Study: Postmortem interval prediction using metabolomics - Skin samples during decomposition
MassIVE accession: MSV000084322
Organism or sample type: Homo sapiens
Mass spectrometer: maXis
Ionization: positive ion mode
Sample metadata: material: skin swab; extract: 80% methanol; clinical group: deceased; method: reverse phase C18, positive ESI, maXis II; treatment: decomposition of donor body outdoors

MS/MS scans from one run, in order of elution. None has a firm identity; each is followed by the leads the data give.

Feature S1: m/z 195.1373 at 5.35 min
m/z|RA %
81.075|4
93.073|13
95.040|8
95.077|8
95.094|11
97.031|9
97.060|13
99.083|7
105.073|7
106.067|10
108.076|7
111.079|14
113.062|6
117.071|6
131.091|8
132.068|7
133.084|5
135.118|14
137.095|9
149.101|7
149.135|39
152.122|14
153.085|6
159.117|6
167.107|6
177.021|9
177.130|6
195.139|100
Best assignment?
Best ion formula, uncertain: C12H19O2+.

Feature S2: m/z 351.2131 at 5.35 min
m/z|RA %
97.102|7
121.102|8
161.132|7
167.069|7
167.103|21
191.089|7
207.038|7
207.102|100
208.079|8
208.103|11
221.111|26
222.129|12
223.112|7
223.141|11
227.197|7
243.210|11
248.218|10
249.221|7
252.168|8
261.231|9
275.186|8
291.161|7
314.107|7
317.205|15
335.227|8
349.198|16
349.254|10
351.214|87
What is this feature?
Best ion formula, uncertain: C20H31O5+. This scan alone may not settle the call.

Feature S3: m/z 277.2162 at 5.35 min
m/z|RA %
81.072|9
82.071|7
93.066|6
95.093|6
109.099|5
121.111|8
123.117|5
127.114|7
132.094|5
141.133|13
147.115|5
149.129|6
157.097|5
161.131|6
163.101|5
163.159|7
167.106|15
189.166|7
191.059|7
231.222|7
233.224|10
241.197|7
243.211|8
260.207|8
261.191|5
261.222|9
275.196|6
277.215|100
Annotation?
Best ion formula, uncertain: C18H29O2+.

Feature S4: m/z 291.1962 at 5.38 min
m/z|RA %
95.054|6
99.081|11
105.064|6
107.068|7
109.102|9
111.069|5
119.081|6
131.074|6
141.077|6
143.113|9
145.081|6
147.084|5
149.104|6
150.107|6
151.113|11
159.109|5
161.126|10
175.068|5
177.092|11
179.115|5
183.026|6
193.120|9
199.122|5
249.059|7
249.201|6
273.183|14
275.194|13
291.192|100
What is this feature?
Low-mass fragments fit 109.102 C8H13+. Formula: undetermined. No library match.

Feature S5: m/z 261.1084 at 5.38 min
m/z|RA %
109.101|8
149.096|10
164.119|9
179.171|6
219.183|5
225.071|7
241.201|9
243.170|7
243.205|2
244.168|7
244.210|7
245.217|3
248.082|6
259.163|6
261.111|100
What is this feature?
Best ion formula, uncertain: C13H18NaO4+. Another ion of the same compound would help confirm this.

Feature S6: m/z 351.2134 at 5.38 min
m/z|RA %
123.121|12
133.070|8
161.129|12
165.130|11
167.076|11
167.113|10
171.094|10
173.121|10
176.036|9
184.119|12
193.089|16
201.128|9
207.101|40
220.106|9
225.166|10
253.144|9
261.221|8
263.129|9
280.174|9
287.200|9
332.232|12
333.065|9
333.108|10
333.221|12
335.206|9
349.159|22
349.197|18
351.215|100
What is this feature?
Best ion formula, uncertain: C20H31O5+. This scan alone may not settle the call.

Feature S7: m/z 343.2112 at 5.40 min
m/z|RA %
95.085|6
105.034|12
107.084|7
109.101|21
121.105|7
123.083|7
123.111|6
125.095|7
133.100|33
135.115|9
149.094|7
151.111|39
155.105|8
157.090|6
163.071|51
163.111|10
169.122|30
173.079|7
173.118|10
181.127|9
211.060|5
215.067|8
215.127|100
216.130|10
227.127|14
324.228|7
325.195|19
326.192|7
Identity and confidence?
Best ion formula, uncertain: C18H31O6+. This spectrum alone may not be enough to confirm it. Confidence 0.56.
Peak assignments: 227.127 C12H19O4+ (loss of C6H12O2); 215.127 C11H19O4+ (loss of C7H12O2); 173.118 C9H17O3+ (loss of C9H14O3); 169.122 C10H17O2+ (loss of C8H14O4); 163.111 C11H15O+ (loss of C7H16O5); 155.105 C9H15O2+ (loss of C9H16O4); 151.111 C10H15O+ (loss of C8H16O5); 135.115 C10H15+; 133.100 C10H13+; 125.095 C8H13O+; 109.101 C8H13+; 107.084 C8H11+; 105.034 C7H5O+; 95.085 C7H11+

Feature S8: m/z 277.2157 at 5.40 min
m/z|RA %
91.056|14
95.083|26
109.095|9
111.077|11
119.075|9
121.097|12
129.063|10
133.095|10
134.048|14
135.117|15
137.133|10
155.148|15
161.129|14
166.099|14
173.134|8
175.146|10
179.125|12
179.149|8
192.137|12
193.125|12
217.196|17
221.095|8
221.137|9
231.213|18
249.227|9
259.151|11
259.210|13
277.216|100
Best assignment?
Best ion formula, uncertain: C18H29O2+.

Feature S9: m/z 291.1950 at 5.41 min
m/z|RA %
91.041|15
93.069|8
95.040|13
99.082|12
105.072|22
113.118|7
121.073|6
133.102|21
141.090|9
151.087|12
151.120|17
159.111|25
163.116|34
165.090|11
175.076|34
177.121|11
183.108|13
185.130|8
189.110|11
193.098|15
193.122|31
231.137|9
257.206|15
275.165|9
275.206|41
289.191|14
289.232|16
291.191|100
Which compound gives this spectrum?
Mass differences fit H2S to 257.206. Low-mass fragments fit 133.102 C10H13+. Formula: undetermined. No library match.

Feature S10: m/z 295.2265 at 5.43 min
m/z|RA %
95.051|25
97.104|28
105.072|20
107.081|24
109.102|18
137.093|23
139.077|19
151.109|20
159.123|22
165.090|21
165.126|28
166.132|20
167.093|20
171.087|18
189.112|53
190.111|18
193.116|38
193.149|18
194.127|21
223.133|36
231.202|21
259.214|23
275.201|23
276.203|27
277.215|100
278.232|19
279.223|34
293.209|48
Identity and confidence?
Mass differences fit H2O to 277.215. Low-mass fragments fit 109.102 C8H13+. Formula: undetermined. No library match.

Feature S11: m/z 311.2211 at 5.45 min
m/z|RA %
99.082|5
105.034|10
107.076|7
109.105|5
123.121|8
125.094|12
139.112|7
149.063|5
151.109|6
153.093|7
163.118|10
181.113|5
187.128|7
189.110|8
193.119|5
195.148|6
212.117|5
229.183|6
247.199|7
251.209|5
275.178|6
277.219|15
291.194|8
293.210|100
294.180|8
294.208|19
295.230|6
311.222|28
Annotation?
Ion C18H31O4+, likely [M+H]+ of C18H30O4; structure open. Confidence 0.78.
Peak assignments: 311.222 precursor; 293.210 C18H29O3+ (loss of H2O); 189.110 C9H17O4+ (loss of C9H14); 139.112 C9H15O+ (loss of C9H16O3); 105.034 C7H5O+

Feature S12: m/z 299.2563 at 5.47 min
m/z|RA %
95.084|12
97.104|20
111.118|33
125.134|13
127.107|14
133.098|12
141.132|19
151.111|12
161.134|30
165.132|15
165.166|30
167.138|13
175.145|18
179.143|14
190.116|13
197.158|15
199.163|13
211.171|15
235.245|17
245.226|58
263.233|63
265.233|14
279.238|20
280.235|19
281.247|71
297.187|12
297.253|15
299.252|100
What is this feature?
Mass differences fit H2O to 281.247, 3 H2O to 245.226. Low-mass fragments fit 125.134 C9H17+, 111.118 C8H15+. Formula: undetermined. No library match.

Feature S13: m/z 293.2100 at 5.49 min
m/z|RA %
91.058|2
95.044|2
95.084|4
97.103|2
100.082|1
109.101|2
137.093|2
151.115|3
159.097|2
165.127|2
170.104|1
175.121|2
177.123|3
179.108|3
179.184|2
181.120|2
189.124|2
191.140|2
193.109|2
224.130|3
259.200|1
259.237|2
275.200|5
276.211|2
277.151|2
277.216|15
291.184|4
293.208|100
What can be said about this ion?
Best ion formula, uncertain: C18H29O3+.

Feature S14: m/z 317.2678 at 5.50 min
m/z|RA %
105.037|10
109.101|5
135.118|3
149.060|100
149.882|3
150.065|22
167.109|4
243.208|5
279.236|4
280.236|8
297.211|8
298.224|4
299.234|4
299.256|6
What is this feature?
Best ion formula, uncertain: C18H37O4+.

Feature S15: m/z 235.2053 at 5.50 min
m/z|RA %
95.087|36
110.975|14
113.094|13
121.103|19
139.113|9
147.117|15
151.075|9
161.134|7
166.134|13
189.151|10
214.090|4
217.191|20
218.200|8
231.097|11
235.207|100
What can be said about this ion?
Best ion formula, uncertain: C16H27O+. Confidence 0.67.
Peak assignments: 235.207 precursor; 161.134 C12H17+ (loss of C4H10O); 147.117 C11H15+ (loss of C5H12O); 139.113 C9H15O+ (loss of C7H12); 121.103 C9H13+ (loss of C7H14O); 95.087 C7H11+ (loss of C9H16O)
Possible structures for C16H26O [M+H]+ (probability): CC(C)=CCC1CC1(C)C1CCCCC12CO2: 0.04; CC1CCC2C(CC=C3CC(O)CCC32C)C1: 0.03; CC1=CCC(C2=CCCC(C(C)O)C2)C1(C)C: 0.03; none of these: 0.90

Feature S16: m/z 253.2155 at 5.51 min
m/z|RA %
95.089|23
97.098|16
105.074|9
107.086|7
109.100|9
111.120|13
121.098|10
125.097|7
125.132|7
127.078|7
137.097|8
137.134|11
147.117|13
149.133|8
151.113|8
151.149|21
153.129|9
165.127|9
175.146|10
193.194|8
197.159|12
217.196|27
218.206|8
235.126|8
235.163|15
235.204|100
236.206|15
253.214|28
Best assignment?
Composition C16H29O2+; not identified further. This scan alone may not settle the call. Confidence 0.98.
Peak assignments: 253.214 precursor; 235.204 C16H27O+ (loss of H2O); 217.196 C16H25+ (loss of 2 H2O); 193.194 C14H25+ (loss of C2H4O2); 165.127 C11H17O+ (loss of C5H12O); 153.129 C10H17O+ (loss of C6H12O); 151.149 C11H19+ (loss of C5H10O2); 151.113 C10H15O+ (loss of C6H14O); 149.133 C11H17+ (loss of C5H12O2); 137.134 C10H17+ (loss of C6H12O2); 137.097 C9H13O+ (loss of C7H16O); 125.132 C9H17+ (loss of C7H12O2); 125.097 C8H13O+ (loss of C8H16O); 109.100 C8H13+ (loss of C8H16O2); 107.086 C8H11+ (loss of C8H18O2)

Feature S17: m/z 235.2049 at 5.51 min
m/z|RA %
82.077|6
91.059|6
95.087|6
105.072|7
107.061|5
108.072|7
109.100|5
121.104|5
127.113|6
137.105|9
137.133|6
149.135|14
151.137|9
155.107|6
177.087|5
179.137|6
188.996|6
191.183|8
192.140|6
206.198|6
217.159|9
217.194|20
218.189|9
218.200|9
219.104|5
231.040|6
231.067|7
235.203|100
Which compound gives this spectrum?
Best ion formula, uncertain: C16H27O+.

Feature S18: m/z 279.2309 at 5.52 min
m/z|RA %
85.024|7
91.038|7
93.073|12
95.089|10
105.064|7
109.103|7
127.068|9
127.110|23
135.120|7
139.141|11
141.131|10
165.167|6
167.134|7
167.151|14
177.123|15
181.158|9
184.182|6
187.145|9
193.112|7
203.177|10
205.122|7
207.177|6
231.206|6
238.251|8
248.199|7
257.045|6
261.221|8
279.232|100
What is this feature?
Best ion formula, uncertain: C18H31O2+. This scan alone may not settle the call.

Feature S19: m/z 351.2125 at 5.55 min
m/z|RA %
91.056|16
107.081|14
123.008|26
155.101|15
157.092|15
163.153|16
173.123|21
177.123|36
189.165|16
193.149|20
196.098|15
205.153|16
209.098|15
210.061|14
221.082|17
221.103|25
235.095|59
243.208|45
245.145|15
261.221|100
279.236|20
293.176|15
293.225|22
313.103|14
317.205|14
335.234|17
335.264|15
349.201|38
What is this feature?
Mass differences fit C6H10O4 to 205.153. Formula: undetermined. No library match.
